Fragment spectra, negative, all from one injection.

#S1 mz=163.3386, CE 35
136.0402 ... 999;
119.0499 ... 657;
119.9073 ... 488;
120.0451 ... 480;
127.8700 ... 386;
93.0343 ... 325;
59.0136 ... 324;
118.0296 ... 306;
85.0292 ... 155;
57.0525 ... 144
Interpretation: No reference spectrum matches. No confident formula. RT = 35 s

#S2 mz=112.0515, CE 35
112.0514 ... 999 = precursor;
68.9956 ... 76;
41.9985 ... 63 = CNO- (C3H6N2 lost);
41.0145 ... 39;
44.9982 ... 30;
68.0014 ... 18 = C2N2O-•;
85.0293 ... 9;
69.0345 ... 7
Interpretation: Likely formula C4H7N3O ([M-H]-, ion C4H6N3O-). RT = 35 s.
Chance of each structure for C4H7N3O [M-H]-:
  Creatinine, CN1CC(=O)NC1=N (0.20)
  other (0.80)

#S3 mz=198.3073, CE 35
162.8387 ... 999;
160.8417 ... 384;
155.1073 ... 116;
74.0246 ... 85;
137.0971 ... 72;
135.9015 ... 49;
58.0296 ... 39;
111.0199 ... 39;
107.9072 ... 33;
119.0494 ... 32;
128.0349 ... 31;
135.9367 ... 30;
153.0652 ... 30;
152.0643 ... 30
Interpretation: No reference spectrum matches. No confident formula. RT = 35 s

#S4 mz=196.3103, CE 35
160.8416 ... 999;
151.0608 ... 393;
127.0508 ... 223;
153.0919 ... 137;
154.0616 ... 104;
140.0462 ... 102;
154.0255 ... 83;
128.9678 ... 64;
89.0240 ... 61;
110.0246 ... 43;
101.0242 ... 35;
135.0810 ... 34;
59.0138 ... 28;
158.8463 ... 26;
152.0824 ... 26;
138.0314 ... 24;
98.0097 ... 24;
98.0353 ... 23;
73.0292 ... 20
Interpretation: Reads as inorganic or metal-containing ion. A better scan would help confirm this. RT = 35 s

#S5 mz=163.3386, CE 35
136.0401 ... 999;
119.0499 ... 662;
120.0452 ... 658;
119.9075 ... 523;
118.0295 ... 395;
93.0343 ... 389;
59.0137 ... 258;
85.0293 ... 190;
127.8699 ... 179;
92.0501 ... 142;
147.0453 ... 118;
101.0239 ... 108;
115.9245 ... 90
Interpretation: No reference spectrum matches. No confident formula. RT = 35 s

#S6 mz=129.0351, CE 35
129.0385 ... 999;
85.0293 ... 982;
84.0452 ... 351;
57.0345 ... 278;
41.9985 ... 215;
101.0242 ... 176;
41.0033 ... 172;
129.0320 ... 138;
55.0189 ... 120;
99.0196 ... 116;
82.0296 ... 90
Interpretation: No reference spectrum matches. No confident formula. The spectrum may be mixed. RT = 36 s

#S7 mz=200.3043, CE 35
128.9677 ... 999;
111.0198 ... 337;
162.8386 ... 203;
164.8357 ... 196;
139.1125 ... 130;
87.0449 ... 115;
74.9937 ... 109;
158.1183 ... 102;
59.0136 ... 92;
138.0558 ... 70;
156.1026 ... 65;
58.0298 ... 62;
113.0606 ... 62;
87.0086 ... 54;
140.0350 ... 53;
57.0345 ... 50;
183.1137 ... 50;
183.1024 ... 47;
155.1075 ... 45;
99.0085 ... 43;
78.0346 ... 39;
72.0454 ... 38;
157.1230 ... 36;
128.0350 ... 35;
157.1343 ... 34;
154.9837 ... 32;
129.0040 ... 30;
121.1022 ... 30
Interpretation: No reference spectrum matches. No confident formula. RT = 36 s

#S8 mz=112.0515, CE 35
112.0514 ... 999 = precursor;
68.9956 ... 72;
41.9985 ... 55 = CNO- (C3H6N2 lost);
41.0145 ... 35;
44.9981 ... 14;
68.0015 ... 14 = C2N2O-•;
85.0293 ... 8;
69.0344 ... 7
Interpretation: Likely formula C4H7N3O ([M-H]-, ion C4H6N3O-). RT = 36 s.
Chance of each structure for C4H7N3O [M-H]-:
  Creatinine, CN1CC(=O)NC1=N (0.20)
  other (0.80)

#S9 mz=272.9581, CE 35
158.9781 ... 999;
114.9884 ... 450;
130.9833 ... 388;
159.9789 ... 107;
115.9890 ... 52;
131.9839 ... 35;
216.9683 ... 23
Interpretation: Reads as inorganic or metal-containing ion. RT = 36 s

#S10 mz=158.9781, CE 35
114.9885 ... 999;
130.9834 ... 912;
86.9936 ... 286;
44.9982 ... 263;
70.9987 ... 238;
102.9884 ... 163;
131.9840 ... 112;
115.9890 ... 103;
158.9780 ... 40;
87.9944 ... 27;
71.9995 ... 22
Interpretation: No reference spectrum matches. No confident formula. Precursor loses CO to 130.9834, CO2 to 114.9885. RT = 36 s

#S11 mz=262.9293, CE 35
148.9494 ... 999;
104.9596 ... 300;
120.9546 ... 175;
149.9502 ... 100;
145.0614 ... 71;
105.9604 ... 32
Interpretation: Reads as inorganic or metal-containing ion. RT = 37 s

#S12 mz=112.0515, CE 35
112.0514 ... 999 = precursor;
68.9956 ... 63;
41.9985 ... 59 = CNO- (C3H6N2 lost);
41.0145 ... 38;
68.0015 ... 15 = C2N2O-•;
44.9982 ... 12;
85.0293 ... 6
Interpretation: Likely formula C4H7N3O ([M-H]-, ion C4H6N3O-). RT = 37 s.
Chance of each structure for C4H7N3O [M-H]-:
  Creatinine, CN1CC(=O)NC1=N (0.20)
  other (0.80)

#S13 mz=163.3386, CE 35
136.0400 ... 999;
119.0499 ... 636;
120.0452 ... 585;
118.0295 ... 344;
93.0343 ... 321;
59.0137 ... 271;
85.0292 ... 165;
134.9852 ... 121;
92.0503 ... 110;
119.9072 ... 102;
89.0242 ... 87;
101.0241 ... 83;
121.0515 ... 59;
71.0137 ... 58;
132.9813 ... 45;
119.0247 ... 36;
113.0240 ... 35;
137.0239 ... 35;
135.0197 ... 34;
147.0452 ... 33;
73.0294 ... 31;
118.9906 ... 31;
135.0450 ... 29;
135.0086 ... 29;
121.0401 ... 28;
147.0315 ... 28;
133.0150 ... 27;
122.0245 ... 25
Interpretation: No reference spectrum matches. No confident formula. RT = 37 s

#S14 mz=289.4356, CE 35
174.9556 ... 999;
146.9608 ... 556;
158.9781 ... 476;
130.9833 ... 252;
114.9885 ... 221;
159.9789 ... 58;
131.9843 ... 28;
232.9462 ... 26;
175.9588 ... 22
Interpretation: Reads as inorganic or metal-containing ion. RT = 37 s

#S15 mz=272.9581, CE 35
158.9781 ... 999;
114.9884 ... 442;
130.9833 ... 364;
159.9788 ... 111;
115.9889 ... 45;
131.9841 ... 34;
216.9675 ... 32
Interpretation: Reads as inorganic or metal-containing ion. RT = 37 s

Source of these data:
Acquired on: Thermo Orbitrap Exploris 480
Study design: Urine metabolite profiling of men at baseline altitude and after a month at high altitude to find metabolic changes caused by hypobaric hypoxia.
Run type: pooled QC
Sample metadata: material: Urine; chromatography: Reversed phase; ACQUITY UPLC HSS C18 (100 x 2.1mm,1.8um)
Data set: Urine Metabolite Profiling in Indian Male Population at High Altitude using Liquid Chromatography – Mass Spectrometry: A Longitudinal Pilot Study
